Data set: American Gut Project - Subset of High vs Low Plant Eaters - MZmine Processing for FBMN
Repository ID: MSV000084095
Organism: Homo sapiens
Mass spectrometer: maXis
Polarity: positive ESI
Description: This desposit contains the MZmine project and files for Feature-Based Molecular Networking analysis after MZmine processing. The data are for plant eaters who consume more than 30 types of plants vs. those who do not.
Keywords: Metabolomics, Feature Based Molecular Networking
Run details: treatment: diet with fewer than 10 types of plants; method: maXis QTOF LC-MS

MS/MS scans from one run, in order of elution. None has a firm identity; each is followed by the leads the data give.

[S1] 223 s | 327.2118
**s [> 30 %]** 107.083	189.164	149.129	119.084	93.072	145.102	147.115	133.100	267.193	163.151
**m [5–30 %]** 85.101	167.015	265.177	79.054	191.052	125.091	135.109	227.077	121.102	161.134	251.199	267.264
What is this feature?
Small ions: 145.102 C11H13+, 85.101 C6H13+, 79.054 C6H7+. Formula: undetermined. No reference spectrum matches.

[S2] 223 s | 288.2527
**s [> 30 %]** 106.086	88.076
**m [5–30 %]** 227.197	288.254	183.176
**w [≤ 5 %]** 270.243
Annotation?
Ion C16H34NO3+, likely [M+H]+ of C16H33NO3; structure open. This scan alone may not settle the call.
Possible structures for C16H33NO3 [M+H]+ (probability): N-[2-(2-hydroxyethoxy)ethyl]dodecanamide, CCCCCCCCCCCC(=O)NCCOCCO, p=0.15; Lauryl diethanolamide, CCCCCCCCCCCC(=O)N(CCO)CCO, p=0.04; other, p=0.81
Annotated peaks: 288.254: C16H34NO3+ (precursor); 270.243: C16H32NO2+; 106.086: C4H12NO2+; 88.076: C4H10NO+

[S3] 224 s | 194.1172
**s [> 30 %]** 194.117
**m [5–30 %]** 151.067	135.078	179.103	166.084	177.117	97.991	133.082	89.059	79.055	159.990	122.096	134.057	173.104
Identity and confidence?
The ion is C11H16NO2+.

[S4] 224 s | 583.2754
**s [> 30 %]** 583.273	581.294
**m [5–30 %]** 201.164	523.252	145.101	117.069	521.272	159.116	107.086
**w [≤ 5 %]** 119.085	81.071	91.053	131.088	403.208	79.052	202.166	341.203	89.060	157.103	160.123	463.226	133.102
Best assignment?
Ion formula probably C27H44NaO12+. This scan alone may not settle the call.
Annotated peaks: 583.273: C27H44NaO12+ (precursor); 521.272: C26H42NaO9+; 403.208: C21H32NaO6+; 201.164: C15H21+; 159.116: C12H15+; 145.101: C11H13+; 133.102: C10H13+; 119.085: C9H11+; 91.053: C7H7+; 89.060: C4H9O2+

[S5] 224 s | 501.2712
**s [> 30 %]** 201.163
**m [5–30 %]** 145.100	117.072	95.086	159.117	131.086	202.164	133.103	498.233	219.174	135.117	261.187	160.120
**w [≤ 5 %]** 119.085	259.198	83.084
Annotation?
Ion C25H41O10+, likely [M+H]+ of C25H40O10; structure open.
Annotated peaks: 219.174: C15H23O+; 201.163: C15H21+; 159.117: C12H15+; 145.100: C11H13+; 135.117: C10H15+; 131.086: C10H11+; 119.085: C9H11+; 95.086: C7H11+; 83.084: C6H11+

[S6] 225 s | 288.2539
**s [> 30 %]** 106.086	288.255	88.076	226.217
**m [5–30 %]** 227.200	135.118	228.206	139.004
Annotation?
Tentative formulas, best first: C16H34NO3+ (score 0.75, explains 62%). Top candidate: [M+H]+ of C16H33NO3. Assuming C16H34NO3+: main product ions: 227.200 C14H27O2+, 226.217 C14H28NO+, 135.118 C10H15+, 106.086 C4H12NO2+, 88.076 C4H10NO+. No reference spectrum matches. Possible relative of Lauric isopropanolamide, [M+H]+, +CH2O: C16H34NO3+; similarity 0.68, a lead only.

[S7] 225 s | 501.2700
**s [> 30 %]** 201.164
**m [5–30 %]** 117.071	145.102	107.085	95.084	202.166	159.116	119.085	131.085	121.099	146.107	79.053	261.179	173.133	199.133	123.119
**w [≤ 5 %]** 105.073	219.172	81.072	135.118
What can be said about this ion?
Ion formula probably C25H41O10+. This scan alone may not settle the call.
Annotated peaks: 201.164: C15H21+; 199.133: C11H19O3+; 173.133: C13H17+; 159.116: C12H15+; 131.085: C10H11+; 119.085: C9H11+; 117.071: C9H9+; 107.085: C8H11+; 79.053: C6H7+

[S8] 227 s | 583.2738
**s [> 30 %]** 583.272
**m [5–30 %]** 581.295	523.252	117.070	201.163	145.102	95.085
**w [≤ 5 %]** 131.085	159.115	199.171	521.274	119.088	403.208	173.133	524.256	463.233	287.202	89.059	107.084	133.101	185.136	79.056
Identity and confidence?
Ion formula probably C27H44NaO12+. This scan alone may not settle the call.
Annotated peaks: 583.272: C27H44NaO12+ (precursor); 463.233: C25H35O8+; 403.208: C21H32NaO6+; 201.163: C15H21+; 173.133: C13H17+; 133.101: C10H13+; 131.085: C10H11+; 117.070: C9H9+; 107.084: C8H11+; 95.085: C7H11+; 89.059: C4H9O2+

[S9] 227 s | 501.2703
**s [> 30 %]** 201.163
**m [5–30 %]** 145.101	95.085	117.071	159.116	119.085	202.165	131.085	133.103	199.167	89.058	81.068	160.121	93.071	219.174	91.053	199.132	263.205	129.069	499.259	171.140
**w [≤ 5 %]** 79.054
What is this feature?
Ion C25H41O10+, likely [M+H]+ of C25H40O10; structure open.
Annotated peaks: 219.174: C15H23O+; 201.163: C15H21+; 199.132: C11H19O3+; 159.116: C12H15+; 145.101: C11H13+; 131.085: C10H11+; 129.069: C10H9+; 119.085: C9H11+; 95.085: C7H11+; 91.053: C7H7+; 79.054: C6H7+

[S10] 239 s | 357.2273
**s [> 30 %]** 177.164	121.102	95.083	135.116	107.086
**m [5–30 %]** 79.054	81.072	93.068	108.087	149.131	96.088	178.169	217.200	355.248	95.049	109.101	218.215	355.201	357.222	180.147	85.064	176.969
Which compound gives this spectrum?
The ion is C19H33O6+. This scan alone may not settle the call.
Possible structures (probability): CC1=C(CCC(C)OC2OC(CO)C(O)C(O)C2O)C(C)(C)CC(O)C1 as [M+H-H2O]+, p=0.30; Tsangane L 3-glucoside, CC1=C(CCC(C)O)C(C)(C)CC(OC2OC(CO)C(O)C(O)C2O)C1 as [M+H-H2O]+, p=0.05; 5,7-Megastigmadien-9-ol glucoside, CC1=C(C=CC(C)OC2OC(CO)C(O)C(O)C2O)C(C)(C)CCC1 as [M+H]+, p=0.04; other, p=0.61
Annotated peaks: 357.222: C19H33O6+ (precursor); 177.164: C13H21+; 135.116: C10H15+; 121.102: C9H13+; 109.101: C8H13+; 107.086: C8H11+; 95.049: C6H7O+; 85.064: C5H9O+; 79.054: C6H7+

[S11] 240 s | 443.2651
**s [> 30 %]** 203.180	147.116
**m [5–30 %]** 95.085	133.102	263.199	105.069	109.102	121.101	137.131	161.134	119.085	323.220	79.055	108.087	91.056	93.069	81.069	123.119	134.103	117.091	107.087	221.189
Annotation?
Ion formula probably C23H39O8+.
Possible structures for C23H38O8 [M+H]+ (probability): Cochliobolin E, CC(=O)OCC1C2C(COC3OC(CO)C(O)C(O)C3O)=C(C)C1(C)CCC2C(C)C, p=0.11; other, p=0.89
Annotated peaks: 323.220: C19H31O4+; 263.199: C17H27O2+; 221.189: C15H25O+; 147.116: C11H15+; 121.101: C9H13+; 119.085: C9H11+; 117.091: C6H13O2+; 109.102: C8H13+; 105.069: C8H9+; 95.085: C7H11+; 93.069: C7H9+; 81.069: C6H9+; 79.055: C6H7+

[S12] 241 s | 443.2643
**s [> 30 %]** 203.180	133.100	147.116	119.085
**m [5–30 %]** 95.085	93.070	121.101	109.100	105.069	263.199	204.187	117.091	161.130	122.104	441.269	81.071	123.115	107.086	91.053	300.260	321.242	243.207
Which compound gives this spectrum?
Ion formula probably C23H39O8+.
Possible structures for C23H38O8 [M+H]+ (probability): Cochliobolin E, CC(=O)OCC1C2C(COC3OC(CO)C(O)C(O)C3O)=C(C)C1(C)CCC2C(C)C, p=0.11; other, p=0.89
Annotated peaks: 321.242: C20H33O3+; 263.199: C17H27O2+; 147.116: C11H15+; 133.100: C10H13+; 121.101: C9H13+; 119.085: C9H11+; 117.091: C6H13O2+; 107.086: C8H11+; 105.069: C8H9+; 95.085: C7H11+; 93.070: C7H9+; 91.053: C7H7+

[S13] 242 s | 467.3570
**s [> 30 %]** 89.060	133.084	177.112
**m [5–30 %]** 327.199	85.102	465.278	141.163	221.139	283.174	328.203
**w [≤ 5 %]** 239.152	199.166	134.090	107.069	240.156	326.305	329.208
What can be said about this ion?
Ion formula probably C24H51O8+. Another ion of the same compound would help confirm this.
Annotated peaks: 327.199: C14H31O8+; 283.174: C12H27O7+; 221.139: C10H21O5+; 177.112: C8H17O4+; 141.163: C10H21+; 89.060: C4H9O2+; 85.102: C6H13+

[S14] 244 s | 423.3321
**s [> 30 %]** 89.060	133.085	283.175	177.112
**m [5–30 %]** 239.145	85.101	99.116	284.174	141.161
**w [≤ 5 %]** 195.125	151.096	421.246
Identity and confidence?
Tentatively CCCCCCCCCCOCCOCCOCCOCCOCCOCCO or a related isomer (C22H46O7, [M+H]+). Class: Organooxygen compounds.
Possible structures for C22H46O7 [M+H]+ (probability): CCCCCCCCCCOCCOCCOCCOCCOCCOCCO, p=0.62; CCCCCC(CCC)COCCOCCOCCOCCOCCOCCO, p=0.05; other, p=0.33
Annotated peaks: 283.175: C12H27O7+; 177.112: C8H17O4+; 151.096: C6H15O4+; 133.085: C6H13O3+; 99.116: C7H15+; 89.060: C4H9O2+; 85.101: C6H13+

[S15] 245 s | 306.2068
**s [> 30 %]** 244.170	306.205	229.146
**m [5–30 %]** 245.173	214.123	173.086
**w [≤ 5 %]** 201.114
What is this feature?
Ion C18H28NO3+, likely [M+H]+ of C18H27NO3; structure open.
Annotated peaks: 306.205: C18H28NO3+ (precursor); 244.170: C16H22NO+; 229.146: C15H19NO+•

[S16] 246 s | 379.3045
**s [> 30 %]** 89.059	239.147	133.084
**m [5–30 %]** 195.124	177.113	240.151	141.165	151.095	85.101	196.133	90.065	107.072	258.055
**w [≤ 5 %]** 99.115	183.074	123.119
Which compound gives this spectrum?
Ion C20H43O6+, likely [M+H]+ of C20H42O6; structure open. This scan alone may not settle the call.
Possible structures for C20H42O6 [M+H]+ (probability): 2-[2-[2-[2-(2-decoxyethoxy)ethoxy]ethoxy]ethoxy]ethanol, CCCCCCCCCCOCCOCCOCCOCCOCCO, p=0.29; CCCCCCC(C)CCOCCOCCOCCOCCOCCO, p=0.05; CC(C)CCCCCCCOCCOCCOCCOCCOCCO, p=0.04; CCCCCC(C)CCCOCCOCCOCCOCCOCCO, p=0.03; CCC(C)CCCCCCOCCOCCOCCOCCOCCO, p=0.03; other, p=0.56
Annotated peaks: 239.147: C10H23O6+; 177.113: C8H17O4+; 151.095: C6H15O4+; 89.059: C4H9O2+; 85.101: C6H13+

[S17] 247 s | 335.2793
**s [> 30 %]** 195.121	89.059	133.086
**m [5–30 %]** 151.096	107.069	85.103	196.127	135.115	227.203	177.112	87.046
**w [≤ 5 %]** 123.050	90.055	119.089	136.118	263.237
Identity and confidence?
Ion C18H39O5+, likely [M+H]+ of C18H38O5; structure open. This scan alone may not settle the call.
Possible structures for C18H38O5 [M+H]+ (probability): 2-[2-[2-(2-decoxyethoxy)ethoxy]ethoxy]ethanol, CCCCCCCCCCOCCOCCOCCOCCO, p=0.28; 2-[2-[2-[2-(3-methylnonoxy)ethoxy]ethoxy]ethoxy]ethanol, CCCCCCC(C)CCOCCOCCOCCOCCO, p=0.04; 2-[2-[2-[2-(2-methylnonoxy)ethoxy]ethoxy]ethoxy]ethanol, CCCCCCCC(C)COCCOCCOCCOCCO, p=0.04; 2-[2-[2-[2-(6-methylnonoxy)ethoxy]ethoxy]ethoxy]ethanol, CCCC(C)CCCCCOCCOCCOCCOCCO, p=0.03; other, p=0.61
Annotated peaks: 263.237: C18H31O+; 151.096: C6H15O4+; 107.069: C4H11O3+

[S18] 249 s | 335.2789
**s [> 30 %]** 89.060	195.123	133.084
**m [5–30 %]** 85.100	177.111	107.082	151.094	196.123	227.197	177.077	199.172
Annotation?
Ion C18H39O5+, likely [M+H]+ of C18H38O5; structure open. This scan alone may not settle the call.
Possible structures for C18H38O5 [M+H]+ (probability): 2-[2-[2-(2-decoxyethoxy)ethoxy]ethoxy]ethanol, CCCCCCCCCCOCCOCCOCCOCCO, p=0.28; other, p=0.72
Annotated peaks: 195.123: C8H19O5+; 85.100: C6H13+

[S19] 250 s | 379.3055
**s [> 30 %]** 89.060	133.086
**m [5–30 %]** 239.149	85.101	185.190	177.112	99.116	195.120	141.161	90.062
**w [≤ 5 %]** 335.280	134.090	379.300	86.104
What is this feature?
Ion C20H43O6+, likely [M+H]+ of C20H42O6; structure open. Class: Organooxygen compounds.
Possible structures for C20H42O6 [M+H]+ (probability): 2-[2-[2-[2-(2-decoxyethoxy)ethoxy]ethoxy]ethoxy]ethanol, CCCCCCCCCCOCCOCCOCCOCCOCCO, p=0.30; CCCCCCCCC(C)OCCOCCOCCOCCOCCO, p=0.17; CCCCCCC(C)CCOCCOCCOCCOCCOCCO, p=0.04; other, p=0.49
Annotated peaks: 379.300: C20H43O6+ (precursor); 335.280: C18H39O5+; 239.149: C10H23O6+; 185.190: C12H25O+; 177.112: C8H17O4+; 133.086: C6H13O3+; 99.116: C7H15+; 89.060: C4H9O2+; 85.101: C6H13+

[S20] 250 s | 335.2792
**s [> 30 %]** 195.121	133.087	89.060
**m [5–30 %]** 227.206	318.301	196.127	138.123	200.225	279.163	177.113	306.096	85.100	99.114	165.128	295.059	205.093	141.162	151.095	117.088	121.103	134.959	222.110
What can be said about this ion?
Ion formula probably C18H39O5+. This scan alone may not settle the call.

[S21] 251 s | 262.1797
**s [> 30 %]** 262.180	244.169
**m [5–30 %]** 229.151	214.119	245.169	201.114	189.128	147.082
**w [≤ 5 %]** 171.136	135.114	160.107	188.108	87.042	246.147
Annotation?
The ion is C16H24NO2+. This scan alone may not settle the call.
Annotated peaks: 262.180: C16H24NO2+ (precursor); 246.147: C15H20NO2+; 244.169: C16H22NO+; 189.128: C13H17O+; 188.108: C12H14NO+

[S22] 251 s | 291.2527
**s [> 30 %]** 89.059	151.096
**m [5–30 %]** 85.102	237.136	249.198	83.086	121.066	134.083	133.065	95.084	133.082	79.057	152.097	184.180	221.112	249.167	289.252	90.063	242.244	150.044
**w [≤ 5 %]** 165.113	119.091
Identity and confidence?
Ion C16H35O4+, likely [M+H]+ of C16H34O4; structure open. This scan alone may not settle the call.
Possible structures for C16H34O4 [M+H]+ (probability): 2-[2-(2-decoxyethoxy)ethoxy]ethanol, CCCCCCCCCCOCCOCCOCCO, p=0.40; 2-[2-[2-(3-methylnonoxy)ethoxy]ethoxy]ethanol, CCCCCCC(C)CCOCCOCCOCCO, p=0.03; other, p=0.57
Annotated peaks: 151.096: C6H15O4+
